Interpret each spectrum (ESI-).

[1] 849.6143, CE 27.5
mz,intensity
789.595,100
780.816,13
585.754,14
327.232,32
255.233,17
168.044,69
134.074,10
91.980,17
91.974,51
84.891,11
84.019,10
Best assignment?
A weak lead: SM 42:6;O2, C47H85N2O6P, [M+HCOO]-. A better scan would help confirm this. (p = 0.67). Retention time: 506 s.
Peak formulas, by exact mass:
  168.044 = C4H11NO4P-
  255.233 = C16H31O2-
  789.595 = C46H82N2O6P- (loss of C2H4O2)

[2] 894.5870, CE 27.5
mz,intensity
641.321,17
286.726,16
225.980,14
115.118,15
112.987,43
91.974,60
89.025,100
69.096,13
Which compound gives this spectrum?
Tentative composition C49H85NO11P-. This ion alone may not settle the call. The spectrum may be mixed. Retention time: 519 s.

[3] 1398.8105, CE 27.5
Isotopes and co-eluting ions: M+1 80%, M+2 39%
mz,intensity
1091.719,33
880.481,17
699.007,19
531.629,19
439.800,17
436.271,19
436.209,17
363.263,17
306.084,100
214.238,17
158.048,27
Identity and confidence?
Tentative composition C67H120N3O27-. (p = 0.59). Retention time: 525 s.
Peak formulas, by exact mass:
  306.084 = C11H16NO9-
  880.481 = C38H74NO21-

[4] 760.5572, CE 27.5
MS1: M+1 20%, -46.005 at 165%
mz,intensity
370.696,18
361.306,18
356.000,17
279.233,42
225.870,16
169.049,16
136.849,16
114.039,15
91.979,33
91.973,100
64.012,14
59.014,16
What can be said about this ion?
Ion formula C41H78NO11-; adduct and structure open. This ion alone may not settle the call. Some main peaks are unassigned, so the spectrum may be mixed. Retention time: 512 s.

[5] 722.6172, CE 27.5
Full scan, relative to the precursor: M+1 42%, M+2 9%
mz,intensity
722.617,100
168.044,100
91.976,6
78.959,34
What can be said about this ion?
Ranked ion formulas (unconfirmed): C39H85N3O6P-, score 0.25. Retention time: 522 s.

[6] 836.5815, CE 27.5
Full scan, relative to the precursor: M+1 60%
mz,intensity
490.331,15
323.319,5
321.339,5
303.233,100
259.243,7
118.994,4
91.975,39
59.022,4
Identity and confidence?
Ion C47H83NO9P-, likely [M+HCOO]- of C46H82NO7P; structure open. Class: Glycerophospholipids. (p = 0.83). Retention time: 526 s.
Peak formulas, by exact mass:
  259.243 = C19H31-
  303.233 = C20H31O2-
  490.331 = C25H49NO6P-

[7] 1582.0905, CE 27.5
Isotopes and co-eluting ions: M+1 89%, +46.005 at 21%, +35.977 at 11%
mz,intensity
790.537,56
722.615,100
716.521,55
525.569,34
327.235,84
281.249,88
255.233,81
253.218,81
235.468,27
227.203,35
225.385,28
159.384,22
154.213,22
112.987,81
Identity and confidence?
Ion formula C90H155N2O16P2-; adduct and structure open. This ion alone may not settle the call. Some main peaks are unassigned, so the spectrum may be mixed. Retention time: 522 s.

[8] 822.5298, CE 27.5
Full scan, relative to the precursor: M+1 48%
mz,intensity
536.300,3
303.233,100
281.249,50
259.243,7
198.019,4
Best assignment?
Likely the lipid PS 39:5 (C45H78NO10P, [M-H]-). (p = 0.85). Retention time: 522 s.
Peak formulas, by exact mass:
  259.243 = C19H31-
  281.249 = C18H33O2-
  303.233 = C20H31O2-

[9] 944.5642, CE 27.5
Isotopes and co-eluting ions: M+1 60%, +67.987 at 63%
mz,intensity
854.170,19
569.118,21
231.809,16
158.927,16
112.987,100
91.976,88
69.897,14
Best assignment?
Tentative composition C50H84NNaO12P-. This ion alone may not settle the call. (p = 0.84). Retention time: 500 s.
Peak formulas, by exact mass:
  112.987 = C2H2NaO4-

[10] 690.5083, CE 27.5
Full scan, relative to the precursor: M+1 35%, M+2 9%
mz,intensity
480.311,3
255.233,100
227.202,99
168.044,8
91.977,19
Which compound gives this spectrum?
Ion C37H73NO8P-, likely [M-H]- of C37H74NO8P; structure open. Class: Glycerophospholipids. (p = 0.86). Retention time: 516 s.
Peak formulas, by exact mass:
  168.044 = C4H11NO4P-
  227.202 = C14H27O2-
  255.233 = C16H31O2-
Structure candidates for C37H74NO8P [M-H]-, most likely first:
  30% CCCCCCCCCCCCCCCC(=O)OCC(COP(=O)(O)OCCN(C)C)OC(=O)CCCCCCCCCCCCC
  24% CCCCCCCCCCCCCCCC(=O)OC(COC(=O)CCCCCCCCCCCCC)COP(=O)(O)OCCN(C)C
  4% CCCCCCCCCCCCCC(=O)OCC(COP(=O)(OCC)OCCN(C)C)OC(=O)CCCCCCCCCCCCC
  42% other

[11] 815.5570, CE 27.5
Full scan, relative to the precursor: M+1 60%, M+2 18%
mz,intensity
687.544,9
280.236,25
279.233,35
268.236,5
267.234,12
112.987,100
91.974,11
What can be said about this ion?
Tentative composition C44H81NO10P-. The selected precursor is its M+1 isotope peak. Retention time: 505 s.

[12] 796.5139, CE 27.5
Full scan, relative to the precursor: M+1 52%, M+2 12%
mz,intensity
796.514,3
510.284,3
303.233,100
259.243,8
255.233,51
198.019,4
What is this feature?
Ion C43H75NO10P-, likely [M-H]- of C43H76NO10P; structure open. Class: Glycerophospholipids. (p = 0.75). Retention time: 515 s.
Peak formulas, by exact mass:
  255.233 = C16H31O2-
  259.243 = C19H31-
  303.233 = C20H31O2-
  796.514 = precursor

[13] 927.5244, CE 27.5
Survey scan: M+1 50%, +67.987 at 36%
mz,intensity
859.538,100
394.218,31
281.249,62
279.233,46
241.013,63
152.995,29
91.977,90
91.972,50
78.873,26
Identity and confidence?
Likely the lipid PI 36:3 (C45H81O13P, [M-H+HCOONa]-). This ion alone may not settle the call. (p = 0.90). Retention time: 499 s.
Peak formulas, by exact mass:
  281.249 = C18H33O2-
  394.218 = C25H30O4-•

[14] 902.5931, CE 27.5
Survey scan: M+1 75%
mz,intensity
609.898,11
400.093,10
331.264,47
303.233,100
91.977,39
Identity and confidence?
Likely the lipid PC 42:8 (C50H84NO8P, [M+HCOO]-). (p = 0.81). Retention time: 516 s.
Peak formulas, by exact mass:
  303.233 = C20H31O2-
  331.264 = C22H35O2-

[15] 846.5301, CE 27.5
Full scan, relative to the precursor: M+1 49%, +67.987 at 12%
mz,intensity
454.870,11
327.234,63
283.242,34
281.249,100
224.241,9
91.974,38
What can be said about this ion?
Likely the lipid PC 38:8 (C46H76NO8P, [M+HCOO]-). (p = 0.79). Retention time: 499 s.
Peak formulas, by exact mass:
  281.249 = C18H33O2-
  283.242 = C21H31-

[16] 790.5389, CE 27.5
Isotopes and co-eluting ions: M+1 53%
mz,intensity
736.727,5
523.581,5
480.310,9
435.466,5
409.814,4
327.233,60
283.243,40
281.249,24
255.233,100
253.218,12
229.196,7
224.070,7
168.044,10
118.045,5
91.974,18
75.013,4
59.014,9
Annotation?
Ion C45H77NO8P-, likely [M-H]- of C45H78NO8P; structure open. Class: Glycerophospholipids. A better scan would help confirm this. (p = 0.93). Retention time: 522 s.
Peak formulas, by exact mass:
  59.014 = C2H3O2-
  168.044 = C4H11NO4P-
  224.070 = C7H15NO5P-
  229.196 = C17H25-
  253.218 = C16H29O2-
  255.233 = C16H31O2-
  281.249 = C18H33O2-
  283.243 = C21H31-
  480.310 = C23H47NO7P-
Structure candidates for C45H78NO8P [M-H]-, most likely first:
  20% PE-NMe2(16:0/22:6(4Z,7Z,10Z,13Z,16Z,19Z)), CCC=CCC=CCC=CCC=CCC=CCC=CCCC(=O)OC(COC(=O)CCCCCCCCCCCCCCC)COP(=O)(O)OCCN(C)C
  15% PE-NMe2(22:6(4Z,7Z,10Z,13Z,16Z,19Z)/16:0), CCC=CCC=CCC=CCC=CCC=CCC=CCCC(=O)OCC(COP(=O)(O)OCCN(C)C)OC(=O)CCCCCCCCCCCCCCC
  65% other

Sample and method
Acquired on: Thermo Q Exactive Orbitrap
Run type: pooled QC
Run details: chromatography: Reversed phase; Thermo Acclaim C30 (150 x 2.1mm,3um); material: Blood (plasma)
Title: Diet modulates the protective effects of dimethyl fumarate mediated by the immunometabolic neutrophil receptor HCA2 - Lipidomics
